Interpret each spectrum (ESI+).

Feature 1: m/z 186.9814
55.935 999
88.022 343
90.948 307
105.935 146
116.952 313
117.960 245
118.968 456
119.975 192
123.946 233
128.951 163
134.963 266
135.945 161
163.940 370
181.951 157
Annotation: Likely inorganic or metal-containing ion. RT 167 s.

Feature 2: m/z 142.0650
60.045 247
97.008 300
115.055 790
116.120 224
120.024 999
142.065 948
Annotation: Ion formula C10H8N+; adduct and structure open. This scan alone may not settle the call. RT 278 s.

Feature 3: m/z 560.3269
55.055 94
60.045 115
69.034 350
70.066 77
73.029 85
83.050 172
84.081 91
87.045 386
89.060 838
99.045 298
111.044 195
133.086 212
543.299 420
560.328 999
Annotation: Tentative composition C24H50NO13+. RT 299 s.
Peak assignments: m/z 560.328 C24H50NO13+ (precursor) | m/z 133.086 C6H13O3+ | m/z 111.044 C6H7O2+ | m/z 99.045 C5H7O2+ | m/z 89.060 C4H9O2+ | m/z 87.045 C4H7O2+ | m/z 83.050 C5H7O+ | m/z 73.029 C3H5O2+ | m/z 69.034 C4H5O+ | m/z 55.055 C4H7+
Chance of each structure for C24H46O13 [M+NH4]+: OCCOCCOCCOCCOCCOC1COC2C(OCCOCCOCCOCCO)COC12 (in silico): 8% | OCCOCCOCCOCCOCCOC=COC=COCCOCCOCCOCCOCCO (in silico): 4% | other: 88%

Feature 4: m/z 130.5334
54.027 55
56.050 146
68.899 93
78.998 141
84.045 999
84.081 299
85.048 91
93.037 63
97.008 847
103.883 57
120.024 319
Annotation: No formula scored well. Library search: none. RT 447 s.

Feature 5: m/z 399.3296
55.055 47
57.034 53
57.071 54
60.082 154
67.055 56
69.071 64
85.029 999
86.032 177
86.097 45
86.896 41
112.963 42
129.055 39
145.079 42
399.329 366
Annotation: Ion formula C23H44NO4+; adduct and structure open. Class: Fatty Acyls. The selected precursor is its M+1 isotope peak. RT 540 s.

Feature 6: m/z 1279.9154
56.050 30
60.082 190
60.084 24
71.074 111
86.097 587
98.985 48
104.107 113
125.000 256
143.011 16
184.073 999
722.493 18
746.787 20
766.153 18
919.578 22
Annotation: No formula scored well. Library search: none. RT 663 s.

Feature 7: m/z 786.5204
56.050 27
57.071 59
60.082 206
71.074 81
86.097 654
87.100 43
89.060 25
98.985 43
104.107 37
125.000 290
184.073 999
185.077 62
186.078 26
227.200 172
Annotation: No formula scored well. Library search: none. RT 686 s.

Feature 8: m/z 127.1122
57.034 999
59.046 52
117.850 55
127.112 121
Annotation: Tentative composition C8H15O+. RT 904 s.
Peak assignments: m/z 127.112 C8H15O+ (precursor) | m/z 57.034 C3H5O+ (C5H10 lost)

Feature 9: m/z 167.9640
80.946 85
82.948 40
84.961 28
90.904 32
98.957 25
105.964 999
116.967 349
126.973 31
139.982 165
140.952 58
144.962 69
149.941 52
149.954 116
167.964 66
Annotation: Likely inorganic or metal-containing ion. RT 1071 s.

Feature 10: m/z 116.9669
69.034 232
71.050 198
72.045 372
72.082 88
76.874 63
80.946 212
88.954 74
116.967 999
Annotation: Mass differences fit 2 H2O to 80.946. No formula scored well. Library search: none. RT 1080 s.

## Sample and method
Sample origin: Mus musculus domesticus
MS platform: Q Exactive
Sample: material: serum
Dataset: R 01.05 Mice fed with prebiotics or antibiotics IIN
